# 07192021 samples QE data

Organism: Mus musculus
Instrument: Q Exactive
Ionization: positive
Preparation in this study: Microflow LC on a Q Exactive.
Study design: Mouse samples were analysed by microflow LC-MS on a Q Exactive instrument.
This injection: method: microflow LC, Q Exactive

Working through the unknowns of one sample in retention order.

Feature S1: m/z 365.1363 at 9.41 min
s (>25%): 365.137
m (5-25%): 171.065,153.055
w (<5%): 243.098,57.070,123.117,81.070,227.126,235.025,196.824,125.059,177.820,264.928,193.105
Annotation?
Best ion formula, uncertain: C20H22NaO5+. This ion alone may not settle the call. Confidence 0.78.
Peak formulas, by exact mass: 57.070 C4H9+; 81.070 C6H9+; 123.117 C9H15+; 125.059 C7H9O2+; 153.055 C8H9O3+; 171.065 C8H11O4+; 365.137 C20H22NaO5+ precursor

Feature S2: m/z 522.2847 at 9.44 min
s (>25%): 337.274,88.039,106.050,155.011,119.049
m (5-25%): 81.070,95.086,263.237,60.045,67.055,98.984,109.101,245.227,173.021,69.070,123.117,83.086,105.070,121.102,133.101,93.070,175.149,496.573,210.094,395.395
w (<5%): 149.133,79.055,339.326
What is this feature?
Tentatively the lipid LPS 18:2 (C24H44NO9P, [M+H]+). Confidence 0.65.
Peak formulas, by exact mass: 60.045 C2H6NO+; 67.055 C5H7+; 69.070 C5H9+; 79.055 C6H7+; 81.070 C6H9+; 83.086 C6H11+; 88.039 C3H6NO2+; 93.070 C7H9+; 95.086 C7H11+; 98.984 H4O4P+; 105.070 C8H9+; 106.050 C3H8NO3+; 109.101 C8H13+; 119.049 C8H7O+; 121.102 C9H13+; 123.117 C9H15+; 133.101 C10H13+; 149.133 C11H17+; 155.011 C3H8O5P+; 173.021 C3H10O6P+; 175.149 C13H19+; 245.227 C18H29+; 263.237 C18H31O+; 337.274 C21H37O3+; 339.326 C22H43O2+

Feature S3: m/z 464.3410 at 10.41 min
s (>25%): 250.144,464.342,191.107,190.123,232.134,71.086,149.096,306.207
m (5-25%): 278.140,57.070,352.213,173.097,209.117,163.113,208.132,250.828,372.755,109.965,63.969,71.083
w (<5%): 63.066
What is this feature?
Ranked ion formulas (unconfirmed): C24H50NO5S+, score 0.56. Assuming C24H50NO5S+: assigned ions: 209.117 C12H17O3+, 191.107 C12H15O2+, 190.123 C12H16NO+, 173.097 C12H13O+, 163.113 C11H15O+, 149.096 C10H13O+, 71.086 C5H11+, 57.070 C4H9+.

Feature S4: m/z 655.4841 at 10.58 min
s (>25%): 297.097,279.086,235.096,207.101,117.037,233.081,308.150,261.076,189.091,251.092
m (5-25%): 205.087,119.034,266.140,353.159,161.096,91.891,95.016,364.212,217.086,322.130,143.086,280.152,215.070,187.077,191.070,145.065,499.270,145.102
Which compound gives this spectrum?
No confident match or formula.

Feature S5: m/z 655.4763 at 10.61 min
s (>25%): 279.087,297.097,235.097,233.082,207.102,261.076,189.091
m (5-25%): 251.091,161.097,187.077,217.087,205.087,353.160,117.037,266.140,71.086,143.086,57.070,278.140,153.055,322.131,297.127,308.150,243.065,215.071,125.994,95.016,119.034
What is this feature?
Unassigned.

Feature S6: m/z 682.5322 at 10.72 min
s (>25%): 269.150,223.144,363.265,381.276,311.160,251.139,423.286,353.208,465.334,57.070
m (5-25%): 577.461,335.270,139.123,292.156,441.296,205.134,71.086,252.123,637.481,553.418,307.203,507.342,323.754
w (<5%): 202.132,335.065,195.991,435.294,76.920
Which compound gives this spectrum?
No confident match or formula.

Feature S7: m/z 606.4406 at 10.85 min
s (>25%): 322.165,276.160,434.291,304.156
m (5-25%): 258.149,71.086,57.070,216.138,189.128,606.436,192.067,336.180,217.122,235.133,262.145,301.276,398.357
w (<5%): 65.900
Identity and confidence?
Unknown.

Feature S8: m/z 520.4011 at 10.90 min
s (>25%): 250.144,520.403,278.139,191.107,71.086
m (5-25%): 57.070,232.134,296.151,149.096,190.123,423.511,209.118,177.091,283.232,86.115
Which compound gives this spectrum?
Best ion formula, uncertain: C31H54NO5+. Confidence 0.53.
Peak formulas, by exact mass: 57.070 C4H9+; 71.086 C5H11+; 149.096 C10H13O+; 177.091 C11H13O2+; 190.123 C12H16NO+; 191.107 C12H15O2+; 209.118 C12H17O3+; 232.134 C14H18NO2+; 250.144 C14H20NO3+; 278.139 C15H20NO4+; 520.403 C31H54NO5+ precursor

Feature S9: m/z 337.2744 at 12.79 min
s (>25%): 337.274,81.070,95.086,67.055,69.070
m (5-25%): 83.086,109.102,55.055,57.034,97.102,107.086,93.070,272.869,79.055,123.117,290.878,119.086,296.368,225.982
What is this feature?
Tentatively the lipid MG 18:2 (C21H38O4, [M+H-H2O]+). Confidence 0.68.
Peak formulas, by exact mass: 55.055 C4H7+; 57.034 C3H5O+; 67.055 C5H7+; 69.070 C5H9+; 79.055 C6H7+; 81.070 C6H9+; 83.086 C6H11+; 93.070 C7H9+; 95.086 C7H11+; 97.102 C7H13+; 107.086 C8H11+; 109.102 C8H13+; 119.086 C9H11+; 123.117 C9H15+; 337.274 C21H37O3+ precursor
